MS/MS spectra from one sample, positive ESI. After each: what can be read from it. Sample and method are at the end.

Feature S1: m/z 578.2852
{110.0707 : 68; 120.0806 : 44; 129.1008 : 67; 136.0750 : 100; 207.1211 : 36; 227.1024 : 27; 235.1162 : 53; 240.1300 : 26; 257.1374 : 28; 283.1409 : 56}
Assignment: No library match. No confident formula. tR 243 s.

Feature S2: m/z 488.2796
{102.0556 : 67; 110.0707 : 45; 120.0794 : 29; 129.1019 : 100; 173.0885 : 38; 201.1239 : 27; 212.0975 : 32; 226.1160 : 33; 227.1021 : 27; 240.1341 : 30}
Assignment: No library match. No confident formula. Small ions: 102.0556 C4H8NO2+. tR 221 s.

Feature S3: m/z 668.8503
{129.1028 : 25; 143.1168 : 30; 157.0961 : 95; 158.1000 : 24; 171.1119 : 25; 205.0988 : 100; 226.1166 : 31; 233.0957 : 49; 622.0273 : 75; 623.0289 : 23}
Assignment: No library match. No confident formula. tR 223 s.

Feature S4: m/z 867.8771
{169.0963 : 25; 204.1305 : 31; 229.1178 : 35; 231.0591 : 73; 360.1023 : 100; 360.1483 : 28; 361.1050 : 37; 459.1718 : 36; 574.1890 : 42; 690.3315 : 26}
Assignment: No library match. No confident formula. tR 241 s.

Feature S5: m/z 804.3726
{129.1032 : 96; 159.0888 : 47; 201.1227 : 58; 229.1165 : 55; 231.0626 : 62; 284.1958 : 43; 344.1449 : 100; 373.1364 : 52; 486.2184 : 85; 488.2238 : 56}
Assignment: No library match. No confident formula. tR 275 s.

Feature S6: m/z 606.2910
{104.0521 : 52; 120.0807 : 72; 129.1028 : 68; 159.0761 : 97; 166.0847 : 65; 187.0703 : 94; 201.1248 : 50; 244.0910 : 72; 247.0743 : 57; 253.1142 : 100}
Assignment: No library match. No confident formula. tR 278 s.

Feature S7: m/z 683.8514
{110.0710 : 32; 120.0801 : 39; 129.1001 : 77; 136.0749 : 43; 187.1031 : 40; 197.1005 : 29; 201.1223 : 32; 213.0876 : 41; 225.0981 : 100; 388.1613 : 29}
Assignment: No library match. No confident formula. tR 273 s.

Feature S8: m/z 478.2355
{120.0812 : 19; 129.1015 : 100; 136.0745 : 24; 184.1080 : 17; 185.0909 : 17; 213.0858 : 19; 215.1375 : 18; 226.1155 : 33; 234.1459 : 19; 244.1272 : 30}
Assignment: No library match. No confident formula. tR 223 s.

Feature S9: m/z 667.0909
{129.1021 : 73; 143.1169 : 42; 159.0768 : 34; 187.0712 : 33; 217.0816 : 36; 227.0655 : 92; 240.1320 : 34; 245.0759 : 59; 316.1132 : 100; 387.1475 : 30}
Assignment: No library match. No confident formula. tR 217 s.

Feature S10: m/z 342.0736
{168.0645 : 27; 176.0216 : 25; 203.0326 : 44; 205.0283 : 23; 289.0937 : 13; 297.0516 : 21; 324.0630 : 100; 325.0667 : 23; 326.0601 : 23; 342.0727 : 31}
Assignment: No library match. Tentative formulas, best first: C13H16N3O6S+ (83% of fragment height). If right, neutral C13H15N3O6S, [M+H]+. Under C13H16N3O6S+: main product ions: 324.0630 C13H14N3O5S+, 297.0516 C12H13N2O5S+, 205.0283 C6H9N2O4S+, 168.0645 C8H10NO3+. Losses from the precursor: H2O to 324.0630, CH3NO to 297.0516. tR 291 s.

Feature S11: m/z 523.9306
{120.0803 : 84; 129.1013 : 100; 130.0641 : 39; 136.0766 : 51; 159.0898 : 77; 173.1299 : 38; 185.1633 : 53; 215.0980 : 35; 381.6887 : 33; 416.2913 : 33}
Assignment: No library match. No confident formula. tR 250 s.

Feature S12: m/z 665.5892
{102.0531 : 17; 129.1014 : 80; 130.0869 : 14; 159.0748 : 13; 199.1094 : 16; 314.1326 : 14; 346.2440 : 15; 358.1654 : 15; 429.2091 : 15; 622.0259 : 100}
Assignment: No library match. No confident formula. Small ions: 130.0869 C6H12NO2+. tR 276 s.

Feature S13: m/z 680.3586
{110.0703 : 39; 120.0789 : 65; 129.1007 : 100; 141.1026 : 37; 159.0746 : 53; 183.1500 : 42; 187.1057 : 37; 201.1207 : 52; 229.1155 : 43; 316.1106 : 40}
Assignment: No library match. No confident formula. Small ions: 141.1026 C7H13N2O+. tR 252 s.

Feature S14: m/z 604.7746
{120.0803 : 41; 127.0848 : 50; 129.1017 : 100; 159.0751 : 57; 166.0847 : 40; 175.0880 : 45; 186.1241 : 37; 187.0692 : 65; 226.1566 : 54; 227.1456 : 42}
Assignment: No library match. No confident formula. tR 278 s.

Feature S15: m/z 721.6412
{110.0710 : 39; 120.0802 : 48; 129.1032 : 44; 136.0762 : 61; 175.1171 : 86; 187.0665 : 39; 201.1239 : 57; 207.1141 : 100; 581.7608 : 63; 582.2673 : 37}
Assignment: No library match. No confident formula. Small ions: 136.0762 C8H10NO+. Commonly read as 136.0762 (tyrosine immonium), though other structures fit. tR 272 s.

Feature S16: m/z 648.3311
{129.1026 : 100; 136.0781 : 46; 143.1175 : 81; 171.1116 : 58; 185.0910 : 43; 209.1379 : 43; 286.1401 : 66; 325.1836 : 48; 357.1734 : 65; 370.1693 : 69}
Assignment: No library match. Tentative formulas, best first: C29H50N3O13+ (95% of fragment height). tR 243 s.

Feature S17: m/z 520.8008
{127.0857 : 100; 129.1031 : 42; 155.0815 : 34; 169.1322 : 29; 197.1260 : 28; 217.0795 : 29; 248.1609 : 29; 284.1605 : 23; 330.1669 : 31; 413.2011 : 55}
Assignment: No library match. No confident formula. tR 224 s.

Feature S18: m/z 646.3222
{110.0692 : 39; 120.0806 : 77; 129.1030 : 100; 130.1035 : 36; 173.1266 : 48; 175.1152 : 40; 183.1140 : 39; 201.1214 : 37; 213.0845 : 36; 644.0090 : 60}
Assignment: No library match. No confident formula. tR 279 s.

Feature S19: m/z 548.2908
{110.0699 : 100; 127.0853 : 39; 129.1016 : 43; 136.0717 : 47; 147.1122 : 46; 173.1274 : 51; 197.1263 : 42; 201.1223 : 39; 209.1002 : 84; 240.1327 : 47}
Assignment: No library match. No confident formula. tR 211 s.

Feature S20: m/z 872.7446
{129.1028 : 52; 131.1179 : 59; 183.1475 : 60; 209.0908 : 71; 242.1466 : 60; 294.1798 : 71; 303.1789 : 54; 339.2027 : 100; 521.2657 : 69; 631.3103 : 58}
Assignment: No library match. No confident formula. tR 230 s.

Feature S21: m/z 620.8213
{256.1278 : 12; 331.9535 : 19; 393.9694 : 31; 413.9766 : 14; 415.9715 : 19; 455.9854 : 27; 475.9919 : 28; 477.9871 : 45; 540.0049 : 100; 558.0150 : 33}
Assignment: Likely inorganic or metal-containing ion. Confidence 0.80. tR 246 s.

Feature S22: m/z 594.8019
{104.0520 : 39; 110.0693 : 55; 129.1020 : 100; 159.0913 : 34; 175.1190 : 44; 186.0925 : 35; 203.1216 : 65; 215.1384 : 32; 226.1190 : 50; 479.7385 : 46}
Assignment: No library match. No confident formula. tR 219 s.

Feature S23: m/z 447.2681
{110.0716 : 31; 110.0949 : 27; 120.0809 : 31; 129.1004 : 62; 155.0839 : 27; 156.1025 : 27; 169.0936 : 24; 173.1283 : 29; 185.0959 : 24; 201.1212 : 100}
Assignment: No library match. No confident formula. Small ions: 156.1025 C8H14NO2+. tR 218 s.

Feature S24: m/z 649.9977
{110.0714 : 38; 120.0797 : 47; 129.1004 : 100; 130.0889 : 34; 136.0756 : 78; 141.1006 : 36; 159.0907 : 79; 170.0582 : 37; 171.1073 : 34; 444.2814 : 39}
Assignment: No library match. No confident formula. tR 268 s.

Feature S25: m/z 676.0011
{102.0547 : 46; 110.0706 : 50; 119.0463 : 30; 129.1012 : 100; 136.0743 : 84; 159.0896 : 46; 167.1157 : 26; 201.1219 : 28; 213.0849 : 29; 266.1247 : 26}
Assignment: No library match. No confident formula. Small ions: 102.0547 C4H8NO2+. tR 267 s.

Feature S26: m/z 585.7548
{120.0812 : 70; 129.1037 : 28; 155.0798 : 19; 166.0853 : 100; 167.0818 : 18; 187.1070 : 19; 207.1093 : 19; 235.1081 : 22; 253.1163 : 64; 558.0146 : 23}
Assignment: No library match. No confident formula. tR 275 s.

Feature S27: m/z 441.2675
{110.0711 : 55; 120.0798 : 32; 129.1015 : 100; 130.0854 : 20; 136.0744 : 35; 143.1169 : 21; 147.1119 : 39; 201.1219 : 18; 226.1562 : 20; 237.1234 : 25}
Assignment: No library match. No confident formula. Small ions: 147.1119 C6H15N2O2+. tR 223 s.

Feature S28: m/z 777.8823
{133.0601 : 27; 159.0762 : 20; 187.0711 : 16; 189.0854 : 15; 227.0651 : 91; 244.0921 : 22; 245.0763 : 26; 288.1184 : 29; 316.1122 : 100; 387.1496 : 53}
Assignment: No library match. No confident formula. tR 226 s.

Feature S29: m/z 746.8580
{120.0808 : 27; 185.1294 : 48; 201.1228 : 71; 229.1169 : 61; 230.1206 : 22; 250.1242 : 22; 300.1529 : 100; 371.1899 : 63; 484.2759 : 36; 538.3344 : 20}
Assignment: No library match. No confident formula. tR 270 s.

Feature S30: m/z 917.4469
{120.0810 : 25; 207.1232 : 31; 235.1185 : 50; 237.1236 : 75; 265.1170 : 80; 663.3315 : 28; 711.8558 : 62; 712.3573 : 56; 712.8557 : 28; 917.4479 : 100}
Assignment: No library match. No confident formula. tR 248 s.

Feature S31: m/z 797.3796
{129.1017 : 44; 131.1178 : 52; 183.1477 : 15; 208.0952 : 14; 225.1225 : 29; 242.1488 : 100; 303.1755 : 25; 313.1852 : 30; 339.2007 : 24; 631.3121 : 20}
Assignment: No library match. No confident formula. tR 218 s.

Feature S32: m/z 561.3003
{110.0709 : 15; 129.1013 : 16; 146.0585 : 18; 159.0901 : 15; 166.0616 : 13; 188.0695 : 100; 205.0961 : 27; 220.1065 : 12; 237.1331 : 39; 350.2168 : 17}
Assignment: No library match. No confident formula. tR 273 s.

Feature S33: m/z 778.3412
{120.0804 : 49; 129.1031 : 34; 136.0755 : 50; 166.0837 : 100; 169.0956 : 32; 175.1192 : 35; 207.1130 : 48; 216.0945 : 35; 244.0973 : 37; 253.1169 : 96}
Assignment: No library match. No confident formula. tR 262 s.

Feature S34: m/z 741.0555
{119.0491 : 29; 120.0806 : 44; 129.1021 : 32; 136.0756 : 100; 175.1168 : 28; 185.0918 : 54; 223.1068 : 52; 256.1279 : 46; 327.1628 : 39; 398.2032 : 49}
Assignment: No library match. No confident formula. tR 242 s.

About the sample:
Sample origin: Homo sapiens
Mass spectrometer: maXis
Preparation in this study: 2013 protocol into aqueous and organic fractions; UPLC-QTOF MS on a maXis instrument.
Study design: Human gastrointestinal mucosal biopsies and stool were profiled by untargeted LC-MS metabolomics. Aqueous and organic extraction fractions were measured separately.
Method: aqueous extract, maXis
Material: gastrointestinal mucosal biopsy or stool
Data set: Human dataset
MassIVE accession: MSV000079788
